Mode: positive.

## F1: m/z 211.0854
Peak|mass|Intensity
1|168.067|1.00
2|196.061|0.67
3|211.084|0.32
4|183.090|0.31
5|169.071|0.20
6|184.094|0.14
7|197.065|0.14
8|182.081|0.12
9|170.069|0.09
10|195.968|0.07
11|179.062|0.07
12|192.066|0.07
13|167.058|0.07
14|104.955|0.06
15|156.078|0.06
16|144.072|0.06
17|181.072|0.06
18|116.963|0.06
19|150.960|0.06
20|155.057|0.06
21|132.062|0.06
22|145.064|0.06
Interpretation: C13H11N2O+; most likely C13H10N2O as [M+H]+. No structure assigned. A better scan would help confirm this. RT 1.5 min.
Peak assignments: 145.064 C10H9O+ (loss of C3H2N2); 168.067 C11H8N2+•; 183.090 C12H11N2+ (loss of CO); 196.061 C12H8N2O+•; 211.084 C13H11N2O+ (precursor)
Structure candidates, most likely first: 0.23 Pyocyanin, C[n+]1c2ccccc2nc2c([O-])cccc21 as [M+H]+; 0.09 C[n+]1c2ccccc2nc2cc(O)ccc21 as [M]+; 0.68 none of these

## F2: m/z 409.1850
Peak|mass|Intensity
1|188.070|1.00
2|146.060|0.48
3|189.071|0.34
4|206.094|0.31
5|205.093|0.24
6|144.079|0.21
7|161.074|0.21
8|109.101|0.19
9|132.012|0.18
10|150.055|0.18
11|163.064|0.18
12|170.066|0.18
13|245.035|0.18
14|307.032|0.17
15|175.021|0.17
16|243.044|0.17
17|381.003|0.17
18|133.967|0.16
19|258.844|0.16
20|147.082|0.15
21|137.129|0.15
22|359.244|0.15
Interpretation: C22H25N4O4+; most likely C22H24N4O4 as [M+H]+. No structure assigned. RT 1.6 min.

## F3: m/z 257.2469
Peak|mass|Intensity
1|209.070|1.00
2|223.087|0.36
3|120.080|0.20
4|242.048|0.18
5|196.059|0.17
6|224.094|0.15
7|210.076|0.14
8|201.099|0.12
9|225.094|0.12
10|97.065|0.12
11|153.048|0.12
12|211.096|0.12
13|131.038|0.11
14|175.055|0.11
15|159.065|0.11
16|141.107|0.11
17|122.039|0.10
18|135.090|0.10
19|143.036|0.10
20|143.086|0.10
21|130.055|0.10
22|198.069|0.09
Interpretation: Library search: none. No confident formula. RT 3.7 min.

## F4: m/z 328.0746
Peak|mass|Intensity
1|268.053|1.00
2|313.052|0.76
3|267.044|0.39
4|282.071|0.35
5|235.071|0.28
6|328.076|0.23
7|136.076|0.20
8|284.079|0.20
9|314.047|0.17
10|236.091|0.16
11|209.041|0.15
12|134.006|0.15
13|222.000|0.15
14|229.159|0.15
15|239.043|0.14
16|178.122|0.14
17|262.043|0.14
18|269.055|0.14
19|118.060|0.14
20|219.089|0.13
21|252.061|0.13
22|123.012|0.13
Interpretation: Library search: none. No confident formula. Mass differences fit CH2O2 to 282.071, C2H4O2 to 268.053. Fragments with one fitting formula: 136.076 C8H10NO+. Often a marker: 136.076 (tyrosine immonium); isomers are possible. RT 3.9 min.

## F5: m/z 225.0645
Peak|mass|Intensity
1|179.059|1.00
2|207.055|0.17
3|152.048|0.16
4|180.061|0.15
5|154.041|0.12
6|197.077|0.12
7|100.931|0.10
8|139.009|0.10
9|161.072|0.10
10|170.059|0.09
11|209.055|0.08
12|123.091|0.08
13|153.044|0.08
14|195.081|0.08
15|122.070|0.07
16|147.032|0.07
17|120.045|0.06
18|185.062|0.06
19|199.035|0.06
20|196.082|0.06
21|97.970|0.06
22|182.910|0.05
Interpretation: [M+H]+ of C13H8N2O2; a weak lead is phenazine-1-carboxylic acid, O=C(O)c1cccc2nc3ccccc3nc12 or something close to it. RT 4.4 min.
Peak assignments: 120.045 C7H6NO+; 154.041 C11H6O+•; 170.059 C11H8NO+ (loss of C2HNO); 179.059 C12H7N2+ (loss of CH2O2); 207.055 C13H7N2O+ (loss of H2O)
Structure candidates for C13H8N2O2 [M+H]+, most likely first: 0.39 phenazine-1-carboxylic acid, O=C(O)c1cccc2nc3ccccc3nc12; 0.61 none of these

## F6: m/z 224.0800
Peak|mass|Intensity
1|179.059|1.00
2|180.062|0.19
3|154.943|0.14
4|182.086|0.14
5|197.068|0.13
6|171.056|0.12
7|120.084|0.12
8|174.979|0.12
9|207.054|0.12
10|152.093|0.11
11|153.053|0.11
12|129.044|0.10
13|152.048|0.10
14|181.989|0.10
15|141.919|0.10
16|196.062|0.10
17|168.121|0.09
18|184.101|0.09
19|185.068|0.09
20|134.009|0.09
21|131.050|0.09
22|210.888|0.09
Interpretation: [M+H]+ of C13H9N3O; a weak lead is phenazine-1-carboxamide, NC(=O)c1cccc2nc3ccccc3nc12 or something close to it. Class: Diazanaphthalenes. RT 4.5 min.
Peak assignments: 129.044 C8H5N2+ (loss of C5H5NO); 131.050 C9H7O+ (loss of C4H3N3); 152.048 C11H6N+ (loss of C2H4N2O); 171.056 C10H7N2O+ (loss of C3H3N); 179.059 C12H7N2+ (loss of CH3NO); 207.054 C13H7N2O+ (loss of NH3)
Structure candidates for C13H9N3O [M+H]+, most likely first: 0.43 phenazine-1-carboxamide, NC(=O)c1cccc2nc3ccccc3nc12; 0.57 none of these

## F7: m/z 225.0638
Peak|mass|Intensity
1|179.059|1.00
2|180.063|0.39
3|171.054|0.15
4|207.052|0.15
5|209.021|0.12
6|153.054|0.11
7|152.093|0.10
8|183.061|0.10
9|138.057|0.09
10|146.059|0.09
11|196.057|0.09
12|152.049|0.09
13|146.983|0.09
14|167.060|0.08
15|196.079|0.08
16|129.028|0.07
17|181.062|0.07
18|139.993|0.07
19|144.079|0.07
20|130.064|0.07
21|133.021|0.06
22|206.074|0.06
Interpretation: Tentatively phenazine-1-carboxylic acid, O=C(O)c1cccc2nc3ccccc3nc12 (C13H8N2O2, [M+H]+). RT 4.5 min.
Peak assignments: 152.049 C11H6N+ (loss of C2H3NO2); 167.060 C11H7N2+ (loss of C2H2O2); 171.054 C10H7N2O+ (loss of C3H2O); 179.059 C12H7N2+ (loss of CH2O2)
Structure candidates for C13H8N2O2 [M+H]+, most likely first: 0.58 phenazine-1-carboxylic acid, O=C(O)c1cccc2nc3ccccc3nc12; 0.42 none of these

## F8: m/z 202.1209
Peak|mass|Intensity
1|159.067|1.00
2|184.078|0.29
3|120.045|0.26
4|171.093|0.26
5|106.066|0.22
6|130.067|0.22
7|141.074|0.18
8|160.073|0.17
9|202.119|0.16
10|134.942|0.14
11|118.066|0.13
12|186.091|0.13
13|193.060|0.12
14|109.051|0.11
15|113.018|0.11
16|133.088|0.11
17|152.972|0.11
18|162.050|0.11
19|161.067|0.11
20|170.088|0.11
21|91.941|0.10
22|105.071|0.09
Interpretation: C13H16NO+; most likely C13H15NO as [M+H]+. No structure assigned. RT 4.5 min.

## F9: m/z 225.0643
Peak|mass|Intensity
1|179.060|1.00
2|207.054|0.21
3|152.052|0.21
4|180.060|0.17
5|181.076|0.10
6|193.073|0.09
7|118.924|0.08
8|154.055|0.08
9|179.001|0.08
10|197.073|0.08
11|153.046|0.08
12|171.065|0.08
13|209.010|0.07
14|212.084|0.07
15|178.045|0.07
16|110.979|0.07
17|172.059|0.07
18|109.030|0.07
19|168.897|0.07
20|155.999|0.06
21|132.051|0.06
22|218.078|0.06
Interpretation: Tentatively phenazine-1-carboxylic acid, O=C(O)c1cccc2nc3ccccc3nc12 (C13H8N2O2, [M+H]+). RT 4.6 min.
Peak assignments: 179.060 C12H7N2+ (loss of CH2O2); 181.076 C12H9N2+ (loss of CO2); 207.054 C13H7N2O+ (loss of H2O)
Structure candidates for C13H8N2O2 [M+H]+, most likely first: 0.58 phenazine-1-carboxylic acid, O=C(O)c1cccc2nc3ccccc3nc12; 0.42 none of these

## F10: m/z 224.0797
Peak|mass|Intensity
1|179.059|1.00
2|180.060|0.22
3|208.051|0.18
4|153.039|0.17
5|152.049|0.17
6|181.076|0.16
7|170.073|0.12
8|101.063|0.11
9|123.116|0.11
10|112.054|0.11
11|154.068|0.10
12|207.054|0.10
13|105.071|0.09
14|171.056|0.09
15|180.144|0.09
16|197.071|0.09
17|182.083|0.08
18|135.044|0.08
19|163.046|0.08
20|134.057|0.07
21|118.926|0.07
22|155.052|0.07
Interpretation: Likely phenazine-1-carboxamide, NC(=O)c1cccc2nc3ccccc3nc12 (C13H9N3O, [M+H]+). Class: Diazanaphthalenes. A better scan would help confirm this. RT 4.7 min.
Peak assignments: 152.049 C11H6N+ (loss of C2H4N2O); 170.073 C12H10O+•; 179.059 C12H7N2+ (loss of CH3NO); 181.076 C12H9N2+ (loss of HNCO); 197.071 C12H9N2O+ (loss of HCN); 207.054 C13H7N2O+ (loss of NH3)
Structure candidates for C13H9N3O [M+H]+, most likely first: 0.80 phenazine-1-carboxamide, NC(=O)c1cccc2nc3ccccc3nc12; 0.20 none of these

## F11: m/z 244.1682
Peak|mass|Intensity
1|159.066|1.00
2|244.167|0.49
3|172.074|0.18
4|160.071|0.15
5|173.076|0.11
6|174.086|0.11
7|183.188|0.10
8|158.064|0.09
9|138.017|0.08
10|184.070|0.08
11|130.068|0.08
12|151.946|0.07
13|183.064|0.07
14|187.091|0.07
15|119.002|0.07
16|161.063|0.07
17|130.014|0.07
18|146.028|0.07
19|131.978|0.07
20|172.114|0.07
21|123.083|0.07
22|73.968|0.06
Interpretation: C16H22NO+; most likely C16H21NO as [M+H]+. No structure assigned. Much of the strong signal is not assigned to this ion. RT 5.0 min.

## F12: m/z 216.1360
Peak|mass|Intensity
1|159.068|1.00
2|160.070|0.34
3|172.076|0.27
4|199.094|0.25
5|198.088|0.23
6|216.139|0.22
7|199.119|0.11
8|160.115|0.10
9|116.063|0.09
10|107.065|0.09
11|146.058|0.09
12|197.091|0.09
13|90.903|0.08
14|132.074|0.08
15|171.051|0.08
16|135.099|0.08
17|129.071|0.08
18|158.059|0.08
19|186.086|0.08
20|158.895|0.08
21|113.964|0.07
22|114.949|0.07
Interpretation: C14H18NO+; most likely C14H17NO as [M+H]+. No structure assigned. Class: Quinolines and derivatives. RT 5.1 min.
Peak assignments: 158.059 C10H8NO+ (loss of C4H10); 159.068 C10H9NO+•; 172.076 C11H10NO+ (loss of C3H8); 216.139 C14H18NO+ (precursor)
Structure candidates for C14H17NO [M+H]+, most likely first: 0.22 Pseudane V, CCCCCc1cc(=O)c2ccccc2[nH]1; 0.05 2-isopentylquinoline-4-one, CC(C)CCc1cc(=O)c2ccccc2[nH]1; 0.73 none of these

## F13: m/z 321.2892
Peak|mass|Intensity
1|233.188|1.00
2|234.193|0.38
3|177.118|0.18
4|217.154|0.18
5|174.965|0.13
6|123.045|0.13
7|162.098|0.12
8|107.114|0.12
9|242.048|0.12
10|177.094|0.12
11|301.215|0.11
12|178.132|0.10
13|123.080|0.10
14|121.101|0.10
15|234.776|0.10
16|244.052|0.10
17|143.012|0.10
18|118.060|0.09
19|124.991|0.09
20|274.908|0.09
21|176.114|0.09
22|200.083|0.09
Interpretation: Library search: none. No confident formula. Fragments with one fitting formula: 121.101 C9H13+. RT 5.1 min.

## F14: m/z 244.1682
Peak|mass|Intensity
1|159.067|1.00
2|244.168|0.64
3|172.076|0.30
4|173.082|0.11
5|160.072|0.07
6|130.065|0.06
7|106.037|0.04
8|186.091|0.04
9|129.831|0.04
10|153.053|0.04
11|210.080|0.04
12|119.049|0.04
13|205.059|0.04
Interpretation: C16H22NO+; most likely C16H21NO as [M+H]+. No structure assigned. A better scan would help confirm this. RT 5.3 min.
Peak assignments: 119.049 C8H7O+; 130.065 C9H8N+; 159.067 C10H9NO+•; 172.076 C11H10NO+ (loss of C5H12); 186.091 C12H12NO+ (loss of C4H10); 244.168 C16H22NO+ (precursor)
Structure candidates for C16H21NO [M+H]+, most likely first: 0.21 2-(5-methylhexyl)-1H-quinolin-4-one, CC(C)CCCCc1cc(=O)c2ccccc2[nH]1; 0.10 HHQ, CCCCCCCc1cc(=O)c2ccccc2[nH]1; 0.69 none of these

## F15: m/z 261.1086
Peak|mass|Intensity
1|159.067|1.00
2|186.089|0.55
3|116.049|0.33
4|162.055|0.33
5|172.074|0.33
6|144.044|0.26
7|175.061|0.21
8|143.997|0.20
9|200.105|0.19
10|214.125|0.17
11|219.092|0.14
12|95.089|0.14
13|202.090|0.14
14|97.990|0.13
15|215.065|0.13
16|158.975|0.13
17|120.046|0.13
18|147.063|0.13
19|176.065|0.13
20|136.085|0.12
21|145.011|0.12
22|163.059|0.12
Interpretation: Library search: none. No confident formula. Fragments with one fitting formula: 116.049 C8H6N+. RT 5.3 min.

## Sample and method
Organism or sample type: Homo sapiens
Instrument: maXis
Dose: pH 8
Material: cystic fibrosis sputum
Clinical group: cystic fibrosis
Treatment: culture in medium at set pH
Dataset: WinCF pH Experiment Dec 2015
Repository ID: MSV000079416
